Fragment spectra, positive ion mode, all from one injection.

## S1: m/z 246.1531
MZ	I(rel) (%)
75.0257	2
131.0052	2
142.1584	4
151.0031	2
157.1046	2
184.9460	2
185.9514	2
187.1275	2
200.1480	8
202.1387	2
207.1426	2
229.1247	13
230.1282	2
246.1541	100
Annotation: Ion formula C12H24NO2S+; adduct and structure open. This scan alone may not settle the call. Elutes at 4.4 min.

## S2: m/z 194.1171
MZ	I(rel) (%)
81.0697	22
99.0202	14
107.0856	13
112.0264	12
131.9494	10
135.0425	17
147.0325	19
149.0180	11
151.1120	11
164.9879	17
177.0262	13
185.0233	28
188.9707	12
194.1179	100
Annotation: Best ion formula, uncertain: C11H16NO2+. This scan alone may not settle the call. Much of the strong signal is not assigned to this ion. Elutes at 4.5 min.

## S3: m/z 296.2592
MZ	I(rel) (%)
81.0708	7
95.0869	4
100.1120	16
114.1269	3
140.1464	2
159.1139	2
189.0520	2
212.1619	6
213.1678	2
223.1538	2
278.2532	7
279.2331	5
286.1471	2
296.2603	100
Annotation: Ion formula C18H34NO2+; adduct and structure open. Elutes at 4.6 min.

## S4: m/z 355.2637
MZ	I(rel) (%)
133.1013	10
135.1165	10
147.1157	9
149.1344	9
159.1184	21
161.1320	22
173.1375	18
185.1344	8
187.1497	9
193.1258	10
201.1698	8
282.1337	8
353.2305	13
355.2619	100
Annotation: By mass alone: 135.1165 C10H15+, 133.1013 C10H13+. Elutes at 4.7 min.

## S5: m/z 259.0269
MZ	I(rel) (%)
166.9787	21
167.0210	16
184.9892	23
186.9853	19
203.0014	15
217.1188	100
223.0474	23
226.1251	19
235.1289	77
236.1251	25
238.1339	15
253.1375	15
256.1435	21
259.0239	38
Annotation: Reads as iron adduct ion (FeC9H15O5+). This scan alone may not settle the call. Elutes at 4.7 min.

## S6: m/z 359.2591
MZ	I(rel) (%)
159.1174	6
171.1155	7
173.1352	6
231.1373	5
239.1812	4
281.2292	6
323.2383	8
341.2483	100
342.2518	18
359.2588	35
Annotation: Ion C23H35O3+, likely [M+H]+ of C23H34O3; structure open. This scan alone may not settle the call. Elutes at 4.8 min.
Peak formulas, by exact mass: m/z 159.1174 C12H15+; m/z 239.1812 C18H23+; m/z 323.2383 C23H31O+; m/z 341.2483 C23H33O2+; m/z 359.2588 C23H35O3+ (precursor)

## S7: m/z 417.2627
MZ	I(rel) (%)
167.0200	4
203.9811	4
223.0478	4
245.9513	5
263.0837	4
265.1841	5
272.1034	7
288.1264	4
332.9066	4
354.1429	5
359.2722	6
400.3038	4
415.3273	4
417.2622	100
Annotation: Best ion formula, uncertain: C23H38NaO5+. Another ion of the same compound would help confirm this. Elutes at 4.8 min.

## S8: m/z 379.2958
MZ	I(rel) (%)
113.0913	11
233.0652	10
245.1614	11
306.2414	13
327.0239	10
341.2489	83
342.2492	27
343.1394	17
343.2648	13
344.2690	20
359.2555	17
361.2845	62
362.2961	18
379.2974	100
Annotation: Best ion formula, uncertain: C22H39N2O3+. This scan alone may not settle the call. Elutes at 4.8 min.

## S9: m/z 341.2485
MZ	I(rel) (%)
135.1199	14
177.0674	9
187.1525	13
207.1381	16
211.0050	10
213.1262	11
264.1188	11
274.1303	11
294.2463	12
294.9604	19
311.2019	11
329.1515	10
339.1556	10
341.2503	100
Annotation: Ion formula C23H33O2+; adduct and structure open. This scan alone may not settle the call. Elutes at 4.8 min.

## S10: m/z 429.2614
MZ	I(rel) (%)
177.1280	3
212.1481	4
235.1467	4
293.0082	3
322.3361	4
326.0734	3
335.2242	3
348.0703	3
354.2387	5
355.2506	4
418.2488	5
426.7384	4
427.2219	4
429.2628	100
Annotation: Ion formula C24H38NaO5+; adduct and structure open. Another ion of the same compound would help confirm this. Elutes at 4.8 min.

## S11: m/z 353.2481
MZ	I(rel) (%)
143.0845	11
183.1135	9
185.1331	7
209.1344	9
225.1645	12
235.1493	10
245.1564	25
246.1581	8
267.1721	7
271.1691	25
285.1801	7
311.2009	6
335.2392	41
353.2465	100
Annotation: Ion formula C24H33O2+; adduct and structure open. Possibly formed in the source. Elutes at 4.8 min.

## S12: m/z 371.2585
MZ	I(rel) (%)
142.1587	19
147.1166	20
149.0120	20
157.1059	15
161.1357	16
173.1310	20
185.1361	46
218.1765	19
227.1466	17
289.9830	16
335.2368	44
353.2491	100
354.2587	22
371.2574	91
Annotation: Ion formula C24H35O3+; adduct and structure open. Much of the strong signal is not assigned to this ion. Elutes at 4.8 min.

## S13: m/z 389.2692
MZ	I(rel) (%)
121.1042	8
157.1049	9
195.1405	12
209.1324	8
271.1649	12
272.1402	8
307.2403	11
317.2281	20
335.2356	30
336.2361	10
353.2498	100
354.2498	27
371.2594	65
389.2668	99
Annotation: Mass differences fit H2O to 371.2594. Candidate ion formulas, none certain: C24H37O4+ (score 0.91, explains 36%). Assuming C24H37O4+: assigned ions: 371.2594 C24H35O3+, 353.2498 C24H33O2+, 317.2281 C24H29+, 209.1324 C16H17+. Elutes at 4.8 min.

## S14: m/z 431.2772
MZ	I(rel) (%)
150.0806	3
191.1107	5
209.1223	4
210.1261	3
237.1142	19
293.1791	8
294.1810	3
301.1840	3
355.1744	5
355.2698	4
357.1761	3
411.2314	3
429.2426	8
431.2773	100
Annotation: Ion formula C24H40NaO5+; adduct and structure open. This scan alone may not settle the call. Elutes at 4.9 min.

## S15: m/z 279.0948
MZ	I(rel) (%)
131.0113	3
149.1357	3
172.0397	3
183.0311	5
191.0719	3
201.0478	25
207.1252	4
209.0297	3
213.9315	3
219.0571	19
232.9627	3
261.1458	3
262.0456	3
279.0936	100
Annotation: Tentatively Triphenylphosphine oxide, O=P(c1ccccc1)(c1ccccc1)c1ccccc1 (C18H15OP, [M+H]+). Elutes at 4.9 min.

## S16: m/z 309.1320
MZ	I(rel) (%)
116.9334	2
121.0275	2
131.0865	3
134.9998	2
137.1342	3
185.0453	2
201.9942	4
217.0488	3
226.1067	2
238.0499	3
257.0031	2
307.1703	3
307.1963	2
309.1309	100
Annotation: Best ion formula, uncertain: C14H22NaO6+. Another ion of the same compound would help confirm this. Elutes at 5.0 min.

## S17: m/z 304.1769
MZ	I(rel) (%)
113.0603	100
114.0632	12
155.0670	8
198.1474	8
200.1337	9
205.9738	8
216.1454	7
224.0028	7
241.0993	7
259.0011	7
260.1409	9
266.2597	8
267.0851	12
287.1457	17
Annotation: Ion C14H26NO6+, likely [M+NH4]+ of C14H22O6; structure open. This scan alone may not settle the call. Elutes at 5.0 min.
Peak formulas, by exact mass: m/z 113.0603 C6H9O2+
Chance of each structure for C14H22O6 [M+NH4]+: C=C(C)C(=O)OCCOCCOCCOC(=O)C(=C)C: 36%; CC=CC(=O)OCCOCCOCCOC(=O)C=CC: 3%; not listed: 61%

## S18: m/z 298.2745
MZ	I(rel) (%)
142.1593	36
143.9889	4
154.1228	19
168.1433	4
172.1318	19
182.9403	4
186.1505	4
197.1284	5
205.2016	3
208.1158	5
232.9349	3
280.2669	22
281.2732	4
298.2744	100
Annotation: Ion formula C18H36NO2+; adduct and structure open. Elutes at 5.1 min.

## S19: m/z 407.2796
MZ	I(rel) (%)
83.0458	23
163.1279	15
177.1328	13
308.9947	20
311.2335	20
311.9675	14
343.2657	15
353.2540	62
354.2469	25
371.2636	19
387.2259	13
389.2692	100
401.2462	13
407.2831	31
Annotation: Ion C24H39O5+, likely [M+H]+ of C24H38O5; structure open. Much of the strong signal is not assigned to this ion. Elutes at 5.1 min.

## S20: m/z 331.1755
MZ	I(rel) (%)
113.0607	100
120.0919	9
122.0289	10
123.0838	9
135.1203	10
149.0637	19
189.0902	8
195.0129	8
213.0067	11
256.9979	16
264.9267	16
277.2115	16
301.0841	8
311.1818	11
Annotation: Best ion formula, uncertain: C16H27O7+. Elutes at 5.1 min.
Peak formulas, by exact mass: m/z 113.0607 C6H9O2+
Chance of each structure for C16H26O7 [M+H]+: Tetraethylene glycol dimethacrylate, C=C(C)C(=O)OCCOCCOCCOCCOC(=O)C(=C)C: 39%; not listed: 61%

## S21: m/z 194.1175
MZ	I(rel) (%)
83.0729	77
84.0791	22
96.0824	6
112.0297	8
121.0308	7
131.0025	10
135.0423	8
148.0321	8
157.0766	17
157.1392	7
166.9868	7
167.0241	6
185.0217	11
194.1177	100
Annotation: Best ion formula, uncertain: C11H16NO2+. This scan alone may not settle the call. Elutes at 5.1 min.

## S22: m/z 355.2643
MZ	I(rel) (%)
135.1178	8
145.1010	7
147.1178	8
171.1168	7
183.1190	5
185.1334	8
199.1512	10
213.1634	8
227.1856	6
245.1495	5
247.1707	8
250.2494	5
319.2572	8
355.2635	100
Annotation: Ion formula C24H35O2+; adduct and structure open. Possibly formed in the source. Elutes at 5.3 min.

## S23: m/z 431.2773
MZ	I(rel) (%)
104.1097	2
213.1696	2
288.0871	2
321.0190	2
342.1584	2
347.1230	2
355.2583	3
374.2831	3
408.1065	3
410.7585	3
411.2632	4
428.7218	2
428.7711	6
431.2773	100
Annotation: Best ion formula, uncertain: C24H40NaO5+. This scan alone may not settle the call. Elutes at 5.3 min.

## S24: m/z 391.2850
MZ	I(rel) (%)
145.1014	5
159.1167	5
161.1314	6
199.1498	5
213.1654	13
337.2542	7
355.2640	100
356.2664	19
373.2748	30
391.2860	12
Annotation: [M+H-H2O]+ of C24H40O5; probably cholic acid, CC(CCC(=O)O)C1CCC2C3C(O)CC4CC(O)CCC4(C)C3CC(O)C12C or a near isomer. Likely class: Steroids and steroid derivatives. Elutes at 5.3 min.
Peak formulas, by exact mass: m/z 145.1014 C11H13+; m/z 159.1167 C12H15+; m/z 337.2542 C24H33O+; m/z 355.2640 C24H35O2+; m/z 373.2748 C24H37O3+; m/z 391.2860 C24H39O4+ (precursor)
Chance of each structure: cholic acid, CC(CCC(=O)O)C1CCC2C3C(O)CC4CC(O)CCC4(C)C3CC(O)C12C as [M+H-H2O]+: 28%; CC(CCC(=O)O)C1CCC2C3CCC4CC(O)CCC4(C)C34OC4CC12C as [M+H]+: 4%; 3beta-Hydroxy-11-oxo-5beta-cholan-24-oic Acid, CC(CCC(=O)O)C1CCC2C3CCC4CC(O)CCC4(C)C3C(=O)CC12C as [M+H]+: 4%; CC(CCC(=O)O)C1CCC2C3C(O)CC4CC(O)CCC4(C)C3C(O)CC12C as [M+H-H2O]+: 4%; 3alpha,12alpha,15alpha-Trihydroxy-5beta-cholan-24-oic Acid, CC(CCC(=O)O)C1CC(O)C2C3CCC4CC(O)CCC4(C)C3CC(O)C12C as [M+H-H2O]+: 4%; not listed: 56%

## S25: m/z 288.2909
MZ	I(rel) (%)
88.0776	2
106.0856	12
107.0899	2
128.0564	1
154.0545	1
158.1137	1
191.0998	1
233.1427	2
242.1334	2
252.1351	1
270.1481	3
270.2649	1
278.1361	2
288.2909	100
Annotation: Best ion formula, uncertain: C17H38NO2+. Elutes at 5.3 min.

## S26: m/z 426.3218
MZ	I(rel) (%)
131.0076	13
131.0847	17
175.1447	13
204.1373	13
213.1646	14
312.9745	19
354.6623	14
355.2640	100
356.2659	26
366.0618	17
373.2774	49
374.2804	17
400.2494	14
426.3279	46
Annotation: Tentatively cholic acid, CC(CCC(=O)O)C1CCC2C3C(O)CC4CC(O)CCC4(C)C3CC(O)C12C or a related isomer (C24H40O5, [M+NH4]+). Elutes at 5.3 min.

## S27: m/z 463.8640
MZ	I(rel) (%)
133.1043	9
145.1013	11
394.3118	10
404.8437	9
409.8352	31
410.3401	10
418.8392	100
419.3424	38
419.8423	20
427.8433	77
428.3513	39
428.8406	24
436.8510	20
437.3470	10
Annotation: Mass differences fit 2 H2O to 427.8433. By mass alone: 145.1013 C11H13+. Elutes at 5.4 min.

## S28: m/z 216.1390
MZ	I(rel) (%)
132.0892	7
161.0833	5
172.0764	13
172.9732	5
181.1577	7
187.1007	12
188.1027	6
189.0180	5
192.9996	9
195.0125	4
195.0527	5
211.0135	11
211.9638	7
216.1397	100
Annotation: Best ion formula, uncertain: C14H18NO+. Elutes at 5.4 min.

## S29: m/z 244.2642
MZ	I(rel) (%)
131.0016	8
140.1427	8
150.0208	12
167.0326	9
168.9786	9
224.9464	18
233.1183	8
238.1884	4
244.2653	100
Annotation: Best ion formula, uncertain: C15H34NO+. Elutes at 5.5 min.

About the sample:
Acquired on: maXis
Run type: pooled QC
Study: CalTech murine model autism study
MassIVE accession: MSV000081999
